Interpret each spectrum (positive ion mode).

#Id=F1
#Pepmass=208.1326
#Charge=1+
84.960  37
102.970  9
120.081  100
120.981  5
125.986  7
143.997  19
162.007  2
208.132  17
Best ion formula, uncertain: C12H18NO2+. It comes off at 3.5 min.
Assigned peaks: 120.081 C8H10N+ (C4H8O2 lost) | 208.132 C12H18NO2+ (precursor)

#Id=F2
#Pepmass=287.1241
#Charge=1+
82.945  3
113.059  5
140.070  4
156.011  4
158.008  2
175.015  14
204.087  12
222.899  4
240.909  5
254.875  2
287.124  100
Composition C15H20NaO4+; not identified further. A better scan would help confirm this. It comes off at 3.5 min.

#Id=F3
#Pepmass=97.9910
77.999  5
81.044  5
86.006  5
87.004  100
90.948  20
Probably not a sample metabolite as such: magnesium adduct ion, MgC2H4NS+. A better scan would help confirm this. It comes off at 3.6 min.

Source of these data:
Species: Homo sapiens
Instrument: Q Exactive
This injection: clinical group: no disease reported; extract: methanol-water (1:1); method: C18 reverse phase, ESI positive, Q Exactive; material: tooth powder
Title: phase2 1000 teeth
Repository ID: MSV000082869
